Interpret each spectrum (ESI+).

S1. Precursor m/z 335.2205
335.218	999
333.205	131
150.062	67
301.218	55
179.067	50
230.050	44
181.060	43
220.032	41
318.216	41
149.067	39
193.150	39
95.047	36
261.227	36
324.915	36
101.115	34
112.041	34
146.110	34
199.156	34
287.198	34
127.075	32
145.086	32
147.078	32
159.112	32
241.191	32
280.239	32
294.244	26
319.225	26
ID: Tentative composition C20H31O4+. A better scan would help confirm this. Retention 5.2 min.

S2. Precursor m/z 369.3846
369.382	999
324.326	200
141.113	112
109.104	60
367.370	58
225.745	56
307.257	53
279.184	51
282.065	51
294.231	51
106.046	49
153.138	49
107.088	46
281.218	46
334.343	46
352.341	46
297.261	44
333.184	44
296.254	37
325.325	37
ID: Losses from the precursor: C2H7N to 324.326. Composition C23H49N2O+; not identified further. A better scan would help confirm this. Retention 6.4 min.

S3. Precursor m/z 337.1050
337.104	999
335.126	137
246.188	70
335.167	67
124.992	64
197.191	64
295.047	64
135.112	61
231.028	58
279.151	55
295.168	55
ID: Composition C18H18NaO5+; not identified further. Another ion of the same compound would help confirm this. Retention 6.2 min.

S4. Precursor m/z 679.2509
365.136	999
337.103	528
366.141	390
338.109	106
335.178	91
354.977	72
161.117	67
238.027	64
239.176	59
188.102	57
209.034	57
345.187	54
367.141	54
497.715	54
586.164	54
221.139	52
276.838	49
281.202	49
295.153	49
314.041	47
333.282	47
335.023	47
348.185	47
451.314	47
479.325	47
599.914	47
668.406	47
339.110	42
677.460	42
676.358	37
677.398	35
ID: Tentative composition C35H35N8O5S+. A better scan would help confirm this. Retention 6.1 min.
Candidates for C35H34N8O5S [M+H]+, with the chance of each: [C-]#[N+]C(=Cc1cc2c(s1)-c1ccc(N(C)CCOC(=O)NCc3ccc(COc4nc(N)nc5nc[nH]c45)cc3)cc1C2(C)C)C(=O)OC, p=0.18; COC(=O)C(C#N)=Cc1cc2c(s1)-c1ccc(N(C)CCOC(=O)NCc3ccc(COc4nc(N)nc5nc[nH]c45)cc3)cc1C2(C)C, p=0.09; other, p=0.73

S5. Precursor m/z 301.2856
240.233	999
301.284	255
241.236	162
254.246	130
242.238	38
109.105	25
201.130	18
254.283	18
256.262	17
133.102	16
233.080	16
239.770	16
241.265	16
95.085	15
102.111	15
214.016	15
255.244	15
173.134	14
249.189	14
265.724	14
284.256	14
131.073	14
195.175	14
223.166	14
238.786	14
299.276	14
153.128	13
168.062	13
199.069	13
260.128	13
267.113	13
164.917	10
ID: Fragments: 254.246 C16H32NO+, 240.233 C15H30NO+. Likely lauramidopropyl dimethylamine oxide, CCCCCCCCCCCC(=O)NCCC[N+](C)(C)[O-] or a close isomer (C17H36N2O2, [M+H]+). Retention 4.5 min.
Candidates for C17H36N2O2 [M+H]+, with the chance of each: lauramidopropyl dimethylamine oxide, CCCCCCCCCCCC(=O)NCCC[N+](C)(C)[O-], p=0.73; other, p=0.27

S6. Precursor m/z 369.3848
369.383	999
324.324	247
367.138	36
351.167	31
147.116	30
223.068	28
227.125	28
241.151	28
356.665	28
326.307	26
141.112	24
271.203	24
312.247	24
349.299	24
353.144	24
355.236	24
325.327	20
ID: Losses from the precursor: C2H7N to 324.324. Peaks explained: 324.324 C21H42NO+, 147.116 C11H15+. Tentative composition C23H49N2O+. Retention 6.4 min.
Candidates for C23H48N2O [M+H]+, with the chance of each: Stearamidopropyl dimethylamine, CCCCCCCCCCCCCCCCCC(=O)NCCCN(C)C, p=0.30; N-[3-(dimethylamino)propyl]-16-methylheptadecanamide, CC(C)CCCCCCCCCCCCCCC(=O)NCCCN(C)C, p=0.13; N-[1-(dimethylamino)propan-2-yl]octadecanamide, CCCCCCCCCCCCCCCCCC(=O)NC(C)CN(C)C, p=0.03; other, p=0.54

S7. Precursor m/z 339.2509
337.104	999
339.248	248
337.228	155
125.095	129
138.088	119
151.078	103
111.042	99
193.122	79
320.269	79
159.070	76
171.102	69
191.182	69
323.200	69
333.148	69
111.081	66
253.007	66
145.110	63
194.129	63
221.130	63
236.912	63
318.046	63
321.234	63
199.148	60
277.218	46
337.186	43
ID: Tentative composition C18H36NaO4+. Another ion of the same compound would help confirm this. Some main peaks are unassigned, so the spectrum may be mixed. Retention 5.8 min.

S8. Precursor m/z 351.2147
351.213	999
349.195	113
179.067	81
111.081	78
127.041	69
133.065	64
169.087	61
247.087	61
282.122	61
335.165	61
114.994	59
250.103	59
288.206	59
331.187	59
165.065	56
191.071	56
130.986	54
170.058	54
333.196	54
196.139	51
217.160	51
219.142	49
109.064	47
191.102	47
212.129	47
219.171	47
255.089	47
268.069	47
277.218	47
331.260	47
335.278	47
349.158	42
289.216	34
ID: Losses from the precursor: C5H8O4 to 219.171. Composition C18H32NaO5+; not identified further. Another ion of the same compound would help confirm this. Retention 4.4 min.

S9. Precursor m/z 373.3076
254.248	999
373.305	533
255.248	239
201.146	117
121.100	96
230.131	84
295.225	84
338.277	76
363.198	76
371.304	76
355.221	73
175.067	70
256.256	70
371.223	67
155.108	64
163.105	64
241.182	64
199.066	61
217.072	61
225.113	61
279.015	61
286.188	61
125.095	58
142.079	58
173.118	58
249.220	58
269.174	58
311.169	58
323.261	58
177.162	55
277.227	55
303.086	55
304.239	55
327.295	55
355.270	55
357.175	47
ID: Tentative composition C20H41N2O4+. Retention 5.1 min.
Candidates for C20H40N2O4 [M+H]+, with the chance of each: CCCCCCCCCCCCCC(=O)NCCN(CCO)CC(=O)O, p=0.29; other, p=0.71

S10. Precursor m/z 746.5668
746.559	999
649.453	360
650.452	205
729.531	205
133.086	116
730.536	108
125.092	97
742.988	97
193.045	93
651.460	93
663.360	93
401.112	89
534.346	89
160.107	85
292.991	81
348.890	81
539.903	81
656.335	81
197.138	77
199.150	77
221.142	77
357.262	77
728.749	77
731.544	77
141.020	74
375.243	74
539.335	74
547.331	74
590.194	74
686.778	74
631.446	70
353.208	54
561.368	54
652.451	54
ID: Tentative composition C37H80NO13+. A better scan would help confirm this. Retention 6.6 min.

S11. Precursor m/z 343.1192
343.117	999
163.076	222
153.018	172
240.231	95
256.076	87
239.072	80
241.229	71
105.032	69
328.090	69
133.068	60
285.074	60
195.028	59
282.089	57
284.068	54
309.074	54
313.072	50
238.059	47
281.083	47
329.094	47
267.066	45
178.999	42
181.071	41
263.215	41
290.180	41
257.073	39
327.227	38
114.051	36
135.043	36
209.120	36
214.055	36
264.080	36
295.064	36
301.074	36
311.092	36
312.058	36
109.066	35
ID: Losses from the precursor: CH4O to 311.092. Fragments: 163.076 C10H11O2+, 153.018 C7H5O4+, 105.032 C7H5O+. C19H19O6+; most likely C19H18O6 as [M+H]+. No structure assigned. Retention 4.7 min.

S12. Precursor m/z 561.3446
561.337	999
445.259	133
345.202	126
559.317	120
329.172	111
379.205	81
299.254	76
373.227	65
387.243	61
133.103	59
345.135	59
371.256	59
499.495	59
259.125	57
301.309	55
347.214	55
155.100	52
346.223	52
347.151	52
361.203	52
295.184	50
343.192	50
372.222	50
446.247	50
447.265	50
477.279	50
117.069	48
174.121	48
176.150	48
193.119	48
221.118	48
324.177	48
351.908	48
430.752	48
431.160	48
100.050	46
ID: Tentative composition C32H49O8+. The call may need more than this one scan. Retention 5.3 min.

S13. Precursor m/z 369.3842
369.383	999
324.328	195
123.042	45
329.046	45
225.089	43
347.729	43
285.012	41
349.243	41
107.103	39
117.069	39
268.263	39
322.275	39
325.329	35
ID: Losses from the precursor: C2H7N to 324.328. Fragments: 324.328 C21H42NO+, 268.263 C17H34NO+. Tentative composition C23H49N2O+. Retention 6.3 min.

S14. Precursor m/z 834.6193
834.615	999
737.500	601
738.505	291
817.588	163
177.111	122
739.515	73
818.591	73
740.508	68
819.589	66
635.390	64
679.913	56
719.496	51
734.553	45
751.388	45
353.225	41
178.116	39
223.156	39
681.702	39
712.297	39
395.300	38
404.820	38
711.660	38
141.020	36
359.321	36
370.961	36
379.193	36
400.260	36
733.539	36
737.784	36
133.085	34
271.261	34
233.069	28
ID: Losses from the precursor: NH3 to 817.588. Tentative composition C41H88NO15+. A better scan would help confirm this. Retention 6.6 min.

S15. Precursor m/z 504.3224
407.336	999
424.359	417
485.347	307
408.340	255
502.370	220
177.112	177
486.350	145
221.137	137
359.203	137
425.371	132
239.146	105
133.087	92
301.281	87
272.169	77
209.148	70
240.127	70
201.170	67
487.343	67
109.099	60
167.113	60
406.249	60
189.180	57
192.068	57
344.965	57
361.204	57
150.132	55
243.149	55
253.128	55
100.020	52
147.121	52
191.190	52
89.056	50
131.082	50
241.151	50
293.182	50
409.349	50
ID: Tentative composition C22H50NO9S+. A better scan would help confirm this. Some main peaks are unassigned, so the spectrum may be mixed. Retention 6.4 min.

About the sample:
Species: Homo sapiens
Mass spectrometer: maXis
Material: skin swab
Dataset: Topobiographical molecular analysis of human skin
